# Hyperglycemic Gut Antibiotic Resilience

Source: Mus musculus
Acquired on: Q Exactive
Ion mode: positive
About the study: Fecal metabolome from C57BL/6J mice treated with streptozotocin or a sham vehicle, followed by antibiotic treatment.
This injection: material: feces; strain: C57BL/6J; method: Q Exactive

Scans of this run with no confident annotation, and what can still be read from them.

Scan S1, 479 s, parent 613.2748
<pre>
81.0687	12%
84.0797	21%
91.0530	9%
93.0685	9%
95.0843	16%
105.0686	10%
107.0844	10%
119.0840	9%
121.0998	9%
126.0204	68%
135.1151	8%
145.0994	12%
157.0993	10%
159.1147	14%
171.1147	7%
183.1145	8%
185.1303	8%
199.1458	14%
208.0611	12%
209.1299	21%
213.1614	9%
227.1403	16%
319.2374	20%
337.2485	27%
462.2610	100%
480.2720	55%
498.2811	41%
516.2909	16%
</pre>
Small ions: 84.0797 C5H10N+. Often a marker: 84.0797 (lysine or pipecolate immonium); isomers are possible.

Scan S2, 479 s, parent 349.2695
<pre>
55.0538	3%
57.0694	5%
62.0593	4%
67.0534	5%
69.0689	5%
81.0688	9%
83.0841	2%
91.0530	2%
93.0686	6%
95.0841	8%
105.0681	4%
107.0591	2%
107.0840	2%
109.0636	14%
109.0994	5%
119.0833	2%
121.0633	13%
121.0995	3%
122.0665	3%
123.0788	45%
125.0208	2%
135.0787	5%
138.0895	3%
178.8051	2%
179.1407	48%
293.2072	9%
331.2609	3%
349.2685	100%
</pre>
Precursor loses C4H8 to 293.2072. Small ions: 69.0689 C5H9+, 62.0593 C2H8NO+, 57.0694 C4H9+, 55.0538 C4H7+.

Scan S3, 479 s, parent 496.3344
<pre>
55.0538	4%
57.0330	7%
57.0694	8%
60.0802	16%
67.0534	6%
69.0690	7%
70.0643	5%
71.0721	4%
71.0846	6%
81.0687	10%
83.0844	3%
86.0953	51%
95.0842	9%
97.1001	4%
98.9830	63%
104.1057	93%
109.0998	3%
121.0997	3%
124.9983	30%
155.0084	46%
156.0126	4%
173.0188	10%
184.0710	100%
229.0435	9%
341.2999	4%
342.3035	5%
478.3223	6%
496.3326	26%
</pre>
Small ions: 71.0846 C5H11+, 70.0643 C4H8N+, 69.0690 C5H9+, 60.0802 C3H10N+, 57.0694 C4H9+, 57.0330 C3H5O+.

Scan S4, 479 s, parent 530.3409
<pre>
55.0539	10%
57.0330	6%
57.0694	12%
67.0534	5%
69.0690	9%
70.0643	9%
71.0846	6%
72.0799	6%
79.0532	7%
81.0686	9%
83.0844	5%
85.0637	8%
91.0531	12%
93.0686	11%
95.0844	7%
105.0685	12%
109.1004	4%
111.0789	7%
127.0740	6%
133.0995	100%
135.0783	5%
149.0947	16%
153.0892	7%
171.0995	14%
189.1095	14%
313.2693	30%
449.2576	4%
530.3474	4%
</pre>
Small ions: 72.0799 C4H10N+, 71.0846 C5H11+, 70.0643 C4H8N+, 69.0690 C5H9+, 57.0694 C4H9+, 57.0330 C3H5O+, 55.0539 C4H7+.

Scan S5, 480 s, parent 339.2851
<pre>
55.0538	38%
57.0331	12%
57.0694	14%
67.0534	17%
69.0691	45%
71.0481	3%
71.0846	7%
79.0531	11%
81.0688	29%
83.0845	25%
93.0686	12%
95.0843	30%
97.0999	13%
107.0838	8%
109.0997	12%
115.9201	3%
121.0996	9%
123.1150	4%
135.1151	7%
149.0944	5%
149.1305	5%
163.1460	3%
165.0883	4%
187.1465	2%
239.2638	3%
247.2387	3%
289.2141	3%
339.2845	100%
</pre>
Small ions: 83.0845 C6H11+, 71.0846 C5H11+, 69.0691 C5H9+, 57.0694 C4H9+, 57.0331 C3H5O+, 55.0538 C4H7+.

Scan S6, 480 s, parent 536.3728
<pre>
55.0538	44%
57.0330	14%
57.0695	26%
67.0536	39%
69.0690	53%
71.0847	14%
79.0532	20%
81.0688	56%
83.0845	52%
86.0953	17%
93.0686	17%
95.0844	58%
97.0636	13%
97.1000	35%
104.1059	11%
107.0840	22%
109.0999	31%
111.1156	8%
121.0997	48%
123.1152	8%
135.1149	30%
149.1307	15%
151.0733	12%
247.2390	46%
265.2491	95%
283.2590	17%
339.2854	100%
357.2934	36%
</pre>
Ion formula probably C27H55NO7P+. The call may need more than this one scan.

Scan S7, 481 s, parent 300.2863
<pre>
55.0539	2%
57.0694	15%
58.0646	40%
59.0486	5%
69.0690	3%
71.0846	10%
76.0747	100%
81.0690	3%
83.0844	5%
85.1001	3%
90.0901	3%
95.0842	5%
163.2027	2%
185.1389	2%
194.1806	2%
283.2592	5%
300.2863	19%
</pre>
Small ions: 76.0747 C3H10NO+, 71.0846 C5H11+, 59.0486 C3H7O+, 58.0646 C3H8N+, 57.0694 C4H9+.

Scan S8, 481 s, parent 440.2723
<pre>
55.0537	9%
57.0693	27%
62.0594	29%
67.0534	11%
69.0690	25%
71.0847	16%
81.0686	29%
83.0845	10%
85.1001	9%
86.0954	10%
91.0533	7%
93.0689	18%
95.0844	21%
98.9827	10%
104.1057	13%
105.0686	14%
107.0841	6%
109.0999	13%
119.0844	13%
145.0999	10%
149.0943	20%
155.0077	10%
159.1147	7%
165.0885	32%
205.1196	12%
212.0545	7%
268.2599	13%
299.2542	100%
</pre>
Precursor loses C2H8NO4P to 299.2542. Small ions: 86.0954 C5H12N+, 83.0845 C6H11+, 71.0847 C5H11+, 69.0690 C5H9+, 62.0594 C2H8NO+, 57.0693 C4H9+, 55.0537 C4H7+.

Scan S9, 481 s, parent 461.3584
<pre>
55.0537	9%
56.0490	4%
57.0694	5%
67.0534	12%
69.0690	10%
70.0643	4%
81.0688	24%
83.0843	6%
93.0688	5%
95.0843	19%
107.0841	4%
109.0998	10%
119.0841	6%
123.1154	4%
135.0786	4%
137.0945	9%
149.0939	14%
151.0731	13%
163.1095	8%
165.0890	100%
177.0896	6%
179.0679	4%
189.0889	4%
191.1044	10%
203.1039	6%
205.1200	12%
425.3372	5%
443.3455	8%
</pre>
Small ions: 69.0690 C5H9+, 57.0694 C4H9+, 55.0537 C4H7+.

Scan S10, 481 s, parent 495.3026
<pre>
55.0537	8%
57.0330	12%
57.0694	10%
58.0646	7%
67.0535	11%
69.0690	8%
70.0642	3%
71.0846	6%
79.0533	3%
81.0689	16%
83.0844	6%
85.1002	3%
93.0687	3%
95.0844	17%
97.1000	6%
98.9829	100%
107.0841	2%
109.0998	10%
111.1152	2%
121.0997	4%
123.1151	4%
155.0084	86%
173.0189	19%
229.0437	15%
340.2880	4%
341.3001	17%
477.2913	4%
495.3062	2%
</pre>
Small ions: 71.0846 C5H11+, 69.0690 C5H9+, 67.0535 C5H7+, 58.0646 C3H8N+, 57.0694 C4H9+, 57.0330 C3H5O+, 55.0537 C4H7+.

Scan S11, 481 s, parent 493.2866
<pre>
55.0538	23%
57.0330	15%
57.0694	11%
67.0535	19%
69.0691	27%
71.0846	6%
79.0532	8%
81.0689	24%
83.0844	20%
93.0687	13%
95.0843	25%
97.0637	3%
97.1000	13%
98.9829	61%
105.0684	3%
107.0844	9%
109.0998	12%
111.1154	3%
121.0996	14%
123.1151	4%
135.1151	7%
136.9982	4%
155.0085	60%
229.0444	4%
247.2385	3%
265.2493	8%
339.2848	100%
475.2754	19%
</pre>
Precursor loses H2O to 475.2754. Small ions: 71.0846 C5H11+, 69.0691 C5H9+, 57.0694 C4H9+, 57.0330 C3H5O+, 55.0538 C4H7+.

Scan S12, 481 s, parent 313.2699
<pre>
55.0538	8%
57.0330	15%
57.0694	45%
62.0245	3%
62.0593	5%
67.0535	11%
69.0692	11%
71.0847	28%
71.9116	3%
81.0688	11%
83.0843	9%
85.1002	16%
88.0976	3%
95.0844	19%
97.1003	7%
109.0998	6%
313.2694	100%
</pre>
Small ions: 97.1003 C7H13+, 85.1002 C6H13+, 71.0847 C5H11+, 69.0692 C5H9+, 62.0593 C2H8NO+, 57.0694 C4H9+, 57.0330 C3H5O+, 55.0538 C4H7+.

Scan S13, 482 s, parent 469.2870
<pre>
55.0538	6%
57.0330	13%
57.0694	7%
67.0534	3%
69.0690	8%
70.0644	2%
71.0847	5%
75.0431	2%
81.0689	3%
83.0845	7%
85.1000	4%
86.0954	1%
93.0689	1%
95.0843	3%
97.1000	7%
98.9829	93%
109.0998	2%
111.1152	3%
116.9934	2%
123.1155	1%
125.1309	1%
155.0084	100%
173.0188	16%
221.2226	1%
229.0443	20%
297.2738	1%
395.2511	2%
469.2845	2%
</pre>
Ion formula probably C22H44O8P+. What was isolated is the M+2 isotope of that ion.

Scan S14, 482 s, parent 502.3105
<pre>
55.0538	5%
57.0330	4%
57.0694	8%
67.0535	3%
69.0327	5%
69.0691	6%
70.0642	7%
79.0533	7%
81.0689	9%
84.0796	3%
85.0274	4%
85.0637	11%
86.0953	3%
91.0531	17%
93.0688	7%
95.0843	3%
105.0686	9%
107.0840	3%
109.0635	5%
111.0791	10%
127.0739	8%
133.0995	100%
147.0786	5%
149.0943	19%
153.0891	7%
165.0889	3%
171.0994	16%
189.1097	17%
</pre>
Small ions: 70.0642 C4H8N+, 69.0691 C5H9+, 57.0694 C4H9+.

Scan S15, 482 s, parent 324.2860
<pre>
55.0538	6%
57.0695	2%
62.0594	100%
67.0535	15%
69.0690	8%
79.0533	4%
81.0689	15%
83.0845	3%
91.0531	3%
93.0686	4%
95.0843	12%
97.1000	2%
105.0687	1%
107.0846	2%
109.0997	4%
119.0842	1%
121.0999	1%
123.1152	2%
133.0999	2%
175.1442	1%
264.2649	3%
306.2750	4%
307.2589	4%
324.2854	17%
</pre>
Small ions: 69.0690 C5H9+, 62.0594 C2H8NO+, 55.0538 C4H7+.
